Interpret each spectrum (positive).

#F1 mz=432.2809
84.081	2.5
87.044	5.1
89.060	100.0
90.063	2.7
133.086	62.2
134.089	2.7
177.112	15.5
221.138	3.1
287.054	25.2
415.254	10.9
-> [M+NH4]+ of C18H38O10, probably Nonaethylene glycol, OCCOCCOCCOCCOCCOCCOCCOCCOCCO. Estimated probability 0.87. Elutes at 0.9 min.
Possible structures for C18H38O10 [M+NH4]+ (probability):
  Nonaethylene glycol, OCCOCCOCCOCCOCCOCCOCCOCCOCCO (0.87)
  none of these (0.13)
Annotated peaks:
  m/z 87.044 C4H7O2+
  m/z 89.060 C4H9O2+
  m/z 133.086 C6H13O3+
  m/z 177.112 C8H17O4+
  m/z 415.254 C18H39O10+

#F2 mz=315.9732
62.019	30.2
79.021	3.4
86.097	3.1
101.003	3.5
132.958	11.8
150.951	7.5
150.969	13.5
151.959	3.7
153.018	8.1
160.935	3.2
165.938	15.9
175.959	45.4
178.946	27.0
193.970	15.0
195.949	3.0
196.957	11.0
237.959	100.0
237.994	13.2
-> Reads as inorganic or metal-containing ion. Estimated probability 0.80. Elutes at 0.9 min.

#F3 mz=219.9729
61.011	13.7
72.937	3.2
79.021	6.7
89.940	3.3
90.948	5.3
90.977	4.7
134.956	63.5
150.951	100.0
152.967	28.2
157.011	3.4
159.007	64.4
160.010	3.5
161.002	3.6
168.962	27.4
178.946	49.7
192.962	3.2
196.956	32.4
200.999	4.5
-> Reads as inorganic or metal-containing ion. Estimated probability 0.80. Elutes at 0.9 min.

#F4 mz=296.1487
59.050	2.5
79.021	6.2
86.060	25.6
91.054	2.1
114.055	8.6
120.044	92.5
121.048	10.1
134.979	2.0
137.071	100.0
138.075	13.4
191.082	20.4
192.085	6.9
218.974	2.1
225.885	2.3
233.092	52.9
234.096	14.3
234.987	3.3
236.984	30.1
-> Low-mass fragments fit 137.071 C7H9N2O+, 114.055 C5H8NO2+, 86.060 C4H8NO+. Elutes at 0.9 min.

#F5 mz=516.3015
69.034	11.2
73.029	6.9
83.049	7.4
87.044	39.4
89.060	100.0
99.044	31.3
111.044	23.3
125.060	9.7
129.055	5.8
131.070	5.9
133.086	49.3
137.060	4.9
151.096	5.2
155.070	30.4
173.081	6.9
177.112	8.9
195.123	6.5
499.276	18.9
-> Ion formula probably C22H46NO12+. Estimated probability 0.69. Elutes at 1.0 min.
Possible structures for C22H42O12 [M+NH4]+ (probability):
  OCCOCCOCCOCCOC1COC2C(OCCOCCOCCOCCO)COC12 (0.28)
  O=C(CCCCC(=O)OCCOCCOCCOCCO)OCCOCCOCCOCCO (0.06)
  OCCOCCOCCOCCOCCOC1COC2C(OCCOCCOCCO)COC12 (in silico) (0.03)
  none of these (0.63)
Annotated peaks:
  m/z 69.034 C4H5O+
  m/z 73.029 C3H5O2+
  m/z 83.049 C5H7O+
  m/z 87.044 C4H7O2+
  m/z 89.060 C4H9O2+
  m/z 99.044 C5H7O2+
  m/z 111.044 C6H7O2+
  m/z 125.060 C7H9O2+
  m/z 129.055 C6H9O3+
  m/z 131.070 C6H11O3+
  m/z 133.086 C6H13O3+
  m/z 137.060 C8H9O2+
  m/z 151.096 C6H15O4+
  m/z 155.070 C8H11O3+
  m/z 173.081 C8H13O4+
  m/z 177.112 C8H17O4+
  m/z 195.123 C8H19O5+
  m/z 499.276 C22H43O12+

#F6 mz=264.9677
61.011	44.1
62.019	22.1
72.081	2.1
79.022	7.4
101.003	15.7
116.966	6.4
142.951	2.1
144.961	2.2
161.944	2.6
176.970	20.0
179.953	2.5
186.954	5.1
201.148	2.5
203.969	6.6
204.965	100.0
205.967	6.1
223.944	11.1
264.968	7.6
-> Reads as inorganic or metal-containing ion. Estimated probability 0.80. Elutes at 1.0 min.

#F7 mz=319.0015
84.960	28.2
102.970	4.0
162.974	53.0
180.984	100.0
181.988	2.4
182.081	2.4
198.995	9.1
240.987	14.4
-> Reads as inorganic or metal-containing ion. Estimated probability 0.80. Elutes at 0.9 min.

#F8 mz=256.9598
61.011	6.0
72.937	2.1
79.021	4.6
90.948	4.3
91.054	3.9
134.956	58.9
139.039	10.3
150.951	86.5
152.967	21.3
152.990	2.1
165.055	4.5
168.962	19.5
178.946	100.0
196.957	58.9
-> Reads as inorganic or metal-containing ion. Estimated probability 0.80. Elutes at 0.9 min.

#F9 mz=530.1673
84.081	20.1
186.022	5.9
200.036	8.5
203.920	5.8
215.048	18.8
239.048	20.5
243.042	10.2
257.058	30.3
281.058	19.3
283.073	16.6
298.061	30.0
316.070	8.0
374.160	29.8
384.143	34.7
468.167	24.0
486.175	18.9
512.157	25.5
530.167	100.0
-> Mass differences fit H2O to 512.157. Low-mass fragments fit 84.081 C5H10N+. Commonly read as 84.081 (lysine or pipecolate immonium), though other structures fit. Elutes at 0.9 min.

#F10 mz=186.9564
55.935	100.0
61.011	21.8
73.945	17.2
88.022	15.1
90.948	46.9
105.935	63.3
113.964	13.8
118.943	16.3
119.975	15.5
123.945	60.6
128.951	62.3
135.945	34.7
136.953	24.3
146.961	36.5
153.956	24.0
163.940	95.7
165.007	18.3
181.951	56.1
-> Reads as inorganic or metal-containing ion. Estimated probability 0.80. Elutes at 0.9 min.

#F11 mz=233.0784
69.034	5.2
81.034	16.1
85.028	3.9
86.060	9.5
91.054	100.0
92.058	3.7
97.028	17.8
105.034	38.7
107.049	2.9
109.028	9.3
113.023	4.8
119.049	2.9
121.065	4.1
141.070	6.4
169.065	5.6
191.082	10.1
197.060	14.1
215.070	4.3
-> Tentative formulas, best first: C11H14NaO4+ (score 0.22, explains 71%). Low-mass fragments fit 109.028 C6H5O2+, 97.028 C5H5O2+, 91.054 C7H7+, 86.060 C4H8NO+, 81.034 C5H5O+, 69.034 C4H5O+. Commonly read as 91.054 (benzyl or tropylium), though other structures fit. Elutes at 1.0 min.

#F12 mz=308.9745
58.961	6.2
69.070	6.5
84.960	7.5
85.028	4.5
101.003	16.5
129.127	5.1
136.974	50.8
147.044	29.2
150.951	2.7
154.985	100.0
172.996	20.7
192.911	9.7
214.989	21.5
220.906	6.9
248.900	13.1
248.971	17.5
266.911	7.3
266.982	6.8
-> Reads as inorganic or metal-containing ion. Estimated probability 0.80. Elutes at 0.9 min.

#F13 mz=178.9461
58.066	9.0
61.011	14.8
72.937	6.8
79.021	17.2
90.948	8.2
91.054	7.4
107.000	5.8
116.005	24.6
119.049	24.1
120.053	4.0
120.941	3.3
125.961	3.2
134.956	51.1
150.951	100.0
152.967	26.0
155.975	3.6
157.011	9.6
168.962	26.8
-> Reads as inorganic or metal-containing ion. Estimated probability 0.80. Elutes at 0.9 min.

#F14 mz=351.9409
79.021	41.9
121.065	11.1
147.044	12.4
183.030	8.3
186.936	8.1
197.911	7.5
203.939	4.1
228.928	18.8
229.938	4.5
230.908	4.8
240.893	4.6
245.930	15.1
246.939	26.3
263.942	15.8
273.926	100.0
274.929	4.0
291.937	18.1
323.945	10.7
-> Reads as inorganic or metal-containing ion. Estimated probability 0.80. Elutes at 0.9 min.

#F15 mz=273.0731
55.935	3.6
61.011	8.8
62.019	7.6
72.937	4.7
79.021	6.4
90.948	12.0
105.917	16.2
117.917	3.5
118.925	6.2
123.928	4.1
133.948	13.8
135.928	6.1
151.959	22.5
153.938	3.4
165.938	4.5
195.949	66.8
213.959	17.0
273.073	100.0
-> The ion is C13H14NaO5+. Another ion of the same compound would help confirm this. Some main peaks are unassigned, so the spectrum may be mixed. Elutes at 0.9 min.

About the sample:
MS platform: Q-Exactive plus
Method: MS1 resolution 17K, TOP8
Dose: concentration level 1
Material: NIH standard mixture
Run type: standard
Study: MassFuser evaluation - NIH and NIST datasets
